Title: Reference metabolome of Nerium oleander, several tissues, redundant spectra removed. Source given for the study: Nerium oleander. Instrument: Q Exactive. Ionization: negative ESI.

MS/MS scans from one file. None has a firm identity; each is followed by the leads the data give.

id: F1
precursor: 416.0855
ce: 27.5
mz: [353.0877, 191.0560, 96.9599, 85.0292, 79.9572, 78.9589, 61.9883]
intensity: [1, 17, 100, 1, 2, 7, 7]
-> Candidate ion formulas, none certain: C13H22NO12S- 0.20. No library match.

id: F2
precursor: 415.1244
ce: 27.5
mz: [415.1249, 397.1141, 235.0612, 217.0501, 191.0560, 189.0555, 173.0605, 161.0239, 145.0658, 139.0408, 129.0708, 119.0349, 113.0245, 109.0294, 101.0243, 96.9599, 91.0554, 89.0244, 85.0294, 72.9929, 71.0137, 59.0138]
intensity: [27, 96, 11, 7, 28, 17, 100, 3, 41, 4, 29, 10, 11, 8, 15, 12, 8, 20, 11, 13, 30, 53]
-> Tentative composition C18H23O11-. Estimated probability 0.89.
Annotated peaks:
- 415.1249 C18H23O11- (precursor)
- 397.1141 C18H21O10- (loss of H2O)
- 235.0612 C12H11O5-
- 217.0501 C12H9O4-
- 191.0560 C7H11O6-
- 189.0555 C11H9O3-
- 173.0605 C11H9O2-
- 145.0658 C10H9O-
- 129.0708 C10H9-
- 119.0349 C4H7O4-
- 113.0245 C5H5O3-
- 109.0294 C6H5O2-
- 101.0243 C4H5O3-
- 91.0554 C7H7-
- 89.0244 C3H5O3-
- 85.0294 C4H5O2-
- 72.9929 C2HO3-
- 71.0137 C3H3O2-
- 59.0138 C2H3O2-

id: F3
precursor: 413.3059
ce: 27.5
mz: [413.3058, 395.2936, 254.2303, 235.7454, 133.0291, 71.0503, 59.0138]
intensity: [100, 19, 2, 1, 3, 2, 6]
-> Ion C27H41O3-, likely [M-H]- of C27H42O3; structure open.

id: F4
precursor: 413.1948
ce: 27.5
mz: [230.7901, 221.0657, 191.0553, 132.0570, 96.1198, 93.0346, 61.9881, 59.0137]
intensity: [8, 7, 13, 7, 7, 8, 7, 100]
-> Small ions: 132.0570 C7H6N3-, 93.0346 C6H5O-, 59.0137 C2H3O2-. No formula scored well. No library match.

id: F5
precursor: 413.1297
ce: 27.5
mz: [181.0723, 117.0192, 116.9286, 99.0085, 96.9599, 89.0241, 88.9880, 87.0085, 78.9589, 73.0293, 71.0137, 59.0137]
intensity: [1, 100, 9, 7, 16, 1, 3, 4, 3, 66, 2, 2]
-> Small ions: 117.0192 C4H5O4-, 99.0085 C4H3O3-, 73.0293 C3H5O2-. Candidate ion formulas, none certain: C19H26ClN2O4S- 0.32. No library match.

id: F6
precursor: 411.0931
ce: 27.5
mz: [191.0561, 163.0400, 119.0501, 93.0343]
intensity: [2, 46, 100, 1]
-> Tentative composition C18H19O11-. Estimated probability 0.89.
Annotated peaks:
- 163.0400 C9H7O3-
- 119.0501 C8H7O-

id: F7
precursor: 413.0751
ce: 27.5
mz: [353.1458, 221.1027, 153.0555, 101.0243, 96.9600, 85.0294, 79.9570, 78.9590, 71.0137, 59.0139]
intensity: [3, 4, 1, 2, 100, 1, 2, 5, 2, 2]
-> Ion C14H21O12S-, likely [M-H]- of C14H22O12S; structure open. Estimated probability 0.77.
Candidates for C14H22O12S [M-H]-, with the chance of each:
- O=S(=O)(O)OC1CC(O)C2C=COC(OC3OC(CO)C(O)C(O)C3O)C12 (in silico) 0.09
- O=S(=O)(O)OC1CC(O)C2C(OC3OC(CO)C(O)C(O)C3O)OC=CC12 (in silico) 0.03
- something else 0.88
Annotated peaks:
- 96.9600 HO4S-

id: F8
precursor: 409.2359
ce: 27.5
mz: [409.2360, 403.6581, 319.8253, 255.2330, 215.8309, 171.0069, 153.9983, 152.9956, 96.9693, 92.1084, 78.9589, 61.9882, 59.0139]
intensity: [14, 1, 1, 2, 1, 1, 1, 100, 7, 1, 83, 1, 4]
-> Probably LPA 16:0, C19H39O7P, as [M-H]-. Estimated probability 0.84.
Annotated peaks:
- 409.2360 C19H38O7P- (precursor)
- 152.9956 C3H6O5P-
- 96.9693 H2O4P-
- 78.9589 O3P-

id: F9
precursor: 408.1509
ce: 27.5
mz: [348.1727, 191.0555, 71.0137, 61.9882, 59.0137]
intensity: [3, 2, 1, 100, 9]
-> Small ions: 59.0137 C2H3O2-. Candidate ion formulas, none certain: C16H26NO11- 0.87. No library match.

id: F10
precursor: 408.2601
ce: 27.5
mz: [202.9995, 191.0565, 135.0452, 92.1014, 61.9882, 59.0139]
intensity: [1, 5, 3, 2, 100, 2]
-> Candidate ion formulas, none certain: C19H38NO8- 0.68; C20H42NO3S2- 0.27. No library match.

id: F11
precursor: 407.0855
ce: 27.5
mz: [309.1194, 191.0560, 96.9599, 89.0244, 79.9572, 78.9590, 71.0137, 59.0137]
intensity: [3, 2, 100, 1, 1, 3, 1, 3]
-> Likely inorganic or metal-containing ion. Estimated probability 0.80.

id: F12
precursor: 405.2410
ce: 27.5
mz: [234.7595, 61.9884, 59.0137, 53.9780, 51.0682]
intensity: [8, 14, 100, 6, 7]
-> Small ions: 59.0137 C2H3O2-. Candidate ion formulas, none certain: C19H37N2O5S- 0.11. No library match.

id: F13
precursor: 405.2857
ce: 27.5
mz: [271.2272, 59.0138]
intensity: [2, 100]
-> Ion formula C21H41O7-; adduct and structure open. Estimated probability 0.93.
Annotated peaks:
- 59.0138 C2H3O2-

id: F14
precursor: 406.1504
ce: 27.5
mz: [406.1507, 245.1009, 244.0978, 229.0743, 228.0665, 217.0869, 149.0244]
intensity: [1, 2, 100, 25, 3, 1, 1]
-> Ion C20H24NO8-, likely [M-H]- of C20H25NO8; structure open. Estimated probability 0.74.
Annotated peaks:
- 406.1507 C20H24NO8- (precursor)
- 244.0978 C14H14NO3-
- 229.0743 C13H11NO3-•

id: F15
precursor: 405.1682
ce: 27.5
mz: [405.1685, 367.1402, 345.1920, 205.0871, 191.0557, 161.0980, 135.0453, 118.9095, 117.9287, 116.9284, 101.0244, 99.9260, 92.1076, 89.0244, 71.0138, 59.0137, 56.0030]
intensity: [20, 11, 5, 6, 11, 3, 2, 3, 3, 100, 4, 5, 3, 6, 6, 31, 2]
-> Small ions: 89.0244 C3H5O3-, 71.0138 C3H3O2-, 59.0137 C2H3O2-. No formula scored well. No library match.

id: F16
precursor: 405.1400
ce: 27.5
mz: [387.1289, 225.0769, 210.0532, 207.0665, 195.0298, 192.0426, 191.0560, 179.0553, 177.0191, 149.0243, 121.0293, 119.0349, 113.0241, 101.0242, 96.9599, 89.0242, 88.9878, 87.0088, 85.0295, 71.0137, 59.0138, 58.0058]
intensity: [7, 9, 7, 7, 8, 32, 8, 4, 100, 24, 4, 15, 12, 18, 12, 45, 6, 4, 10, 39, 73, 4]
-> Tentatively COc1cc(C(O)C(O)COC2OC(CO)C(O)C(O)C2O)cc(OC)c1O or a related isomer (C17H26O11, [M-H]-). Estimated probability 0.51.
Candidates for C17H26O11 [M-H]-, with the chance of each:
- COc1cc(C(O)C(O)COC2OC(CO)C(O)C(O)C2O)cc(OC)c1O 0.16
- something else 0.84
Annotated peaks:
- 387.1289 C17H23O10- (loss of H2O)
- 225.0769 C11H13O5-
- 207.0665 C11H11O4-
- 195.0298 C9H7O5-
- 192.0426 C10H8O4-•
- 191.0560 C7H11O6-
- 179.0553 C6H11O6-
- 177.0191 C9H5O4-
- 149.0243 C8H5O3-
- 121.0293 C7H5O2-
- 119.0349 C4H7O4-
- 113.0241 C5H5O3-
- 101.0242 C4H5O3-
- 89.0242 C3H5O3-
- 88.9878 C2HO4-
- 87.0088 C3H3O3-
- 85.0295 C4H5O2-
- 71.0137 C3H3O2-
- 59.0138 C2H3O2-

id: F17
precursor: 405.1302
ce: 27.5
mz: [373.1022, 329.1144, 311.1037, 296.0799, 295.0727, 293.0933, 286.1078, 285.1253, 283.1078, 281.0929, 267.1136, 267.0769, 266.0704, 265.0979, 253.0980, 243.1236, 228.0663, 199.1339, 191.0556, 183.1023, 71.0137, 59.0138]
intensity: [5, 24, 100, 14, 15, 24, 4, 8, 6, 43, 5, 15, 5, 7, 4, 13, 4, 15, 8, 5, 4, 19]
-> Tentative composition C19H21N2O8-. Estimated probability 0.77.
Annotated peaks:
- 329.1144 C17H17N2O5- (loss of C2H4O3)
- 311.1037 C17H15N2O4- (loss of C2H6O4)
- 296.0799 C16H12N2O4-•
- 295.0727 C16H11N2O4-
- 293.0933 C17H13N2O3-
- 283.1078 C16H15N2O3-
- 281.0929 C16H13N2O3-
- 267.1136 C16H15N2O2-
- 267.0769 C15H11N2O3-
- 265.0979 C16H13N2O2-
- 228.0663 C13H10NO3-
- 191.0556 C7H11O6-
- 183.1023 C10H15O3-
- 59.0138 C2H3O2-

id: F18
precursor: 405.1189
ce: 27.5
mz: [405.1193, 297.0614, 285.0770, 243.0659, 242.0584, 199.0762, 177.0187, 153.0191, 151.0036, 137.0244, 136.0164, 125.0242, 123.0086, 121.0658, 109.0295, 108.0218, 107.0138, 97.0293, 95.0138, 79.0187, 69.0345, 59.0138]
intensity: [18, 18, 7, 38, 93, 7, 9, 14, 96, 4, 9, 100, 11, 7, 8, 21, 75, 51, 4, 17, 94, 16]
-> Tentatively trichocarpin, O=C(OCc1ccccc1)c1cc(O)ccc1OC1OC(CO)C(O)C(O)C1O or a related isomer (C20H22O9, [M-H]-). Class: Organooxygen compounds. Estimated probability 0.52.
Candidates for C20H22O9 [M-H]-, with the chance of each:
- trichocarpin, O=C(OCc1ccccc1)c1cc(O)ccc1OC1OC(CO)C(O)C(O)C1O 0.52
- something else 0.48
Annotated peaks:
- 405.1193 C20H21O9- (precursor)
- 297.0614 C13H13O8-
- 285.0770 C16H13O5-
- 243.0659 C14H11O4-
- 242.0584 C14H10O4-•
- 199.0762 C13H11O2-
- 177.0187 C9H5O4-
- 153.0191 C7H5O4-
- 125.0242 C6H5O3-
- 121.0658 C8H9O-
- 109.0295 C6H5O2-
- 108.0218 C6H4O2-•
- 97.0293 C5H5O2-
- 79.0187 C5H3O-
- 69.0345 C4H5O-
- 59.0138 C2H3O2-

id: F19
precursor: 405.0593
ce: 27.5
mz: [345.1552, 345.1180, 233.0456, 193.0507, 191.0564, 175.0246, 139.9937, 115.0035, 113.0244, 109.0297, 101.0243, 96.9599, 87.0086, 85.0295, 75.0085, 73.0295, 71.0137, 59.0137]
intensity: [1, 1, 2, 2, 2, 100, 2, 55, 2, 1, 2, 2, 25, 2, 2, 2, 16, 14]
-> Small ions: 115.0035 C4H3O4-, 87.0086 C3H3O3-, 71.0137 C3H3O2-, 59.0137 C2H3O2-. Candidate ion formulas, none certain: C22H13O8- 0.18. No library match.

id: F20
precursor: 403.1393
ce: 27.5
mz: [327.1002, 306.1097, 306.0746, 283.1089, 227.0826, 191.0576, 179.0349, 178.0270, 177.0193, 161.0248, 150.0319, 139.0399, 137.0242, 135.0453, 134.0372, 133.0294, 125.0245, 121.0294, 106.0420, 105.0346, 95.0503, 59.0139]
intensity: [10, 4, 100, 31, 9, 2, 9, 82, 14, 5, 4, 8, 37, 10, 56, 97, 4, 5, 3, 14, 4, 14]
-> Tentative composition C21H23O8-. Estimated probability 0.61.
Annotated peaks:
- 306.0746 C15H14O7-•
- 179.0349 C9H7O4-
- 178.0270 C9H6O4-•
- 177.0193 C9H5O4-
- 161.0248 C9H5O3-
- 139.0399 C7H7O3-
- 137.0242 C7H5O3-
- 135.0453 C8H7O2-
- 134.0372 C8H6O2-•
- 133.0294 C8H5O2-
- 121.0294 C7H5O2-
- 105.0346 C7H5O-
- 59.0139 C2H3O2-

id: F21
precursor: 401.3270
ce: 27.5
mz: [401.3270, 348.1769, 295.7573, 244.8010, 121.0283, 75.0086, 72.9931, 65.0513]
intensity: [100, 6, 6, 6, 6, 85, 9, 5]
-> Tentative composition C23H45O5-. Estimated probability 0.81.
Annotated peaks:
- 401.3270 C23H45O5- (precursor)
- 75.0086 C2H3O3-
- 72.9931 C2HO3-

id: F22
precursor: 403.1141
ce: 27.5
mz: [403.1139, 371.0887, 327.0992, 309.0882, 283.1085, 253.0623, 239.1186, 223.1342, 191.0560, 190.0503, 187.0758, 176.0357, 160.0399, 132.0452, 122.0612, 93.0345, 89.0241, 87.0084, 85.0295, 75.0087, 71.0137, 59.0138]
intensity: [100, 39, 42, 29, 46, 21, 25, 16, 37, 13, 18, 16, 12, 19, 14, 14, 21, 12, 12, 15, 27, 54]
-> Tentative composition C19H19N2O8-. Estimated probability 0.63.
Annotated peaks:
- 403.1139 C19H19N2O8- (precursor)
- 371.0887 C18H15N2O7- (loss of CH4O)
- 327.0992 C17H15N2O5- (loss of C2H4O3)
- 309.0882 C17H13N2O4- (loss of C2H6O4)
- 283.1085 C16H15N2O3-
- 253.0623 C14H9N2O3-
- 239.1186 C15H15N2O-
- 191.0560 C7H11O6-
- 190.0503 C10H8NO3-
- 187.0758 C12H11O2-
- 176.0357 C9H6NO3-
- 160.0399 C9H6NO2-
- 132.0452 C8H6NO-
- 122.0612 C7H8NO-
- 93.0345 C6H5O-
- 89.0241 C3H5O3-
- 87.0084 C3H3O3-
- 85.0295 C4H5O2-
- 75.0087 C2H3O3-
- 71.0137 C3H3O2-
- 59.0138 C2H3O2-
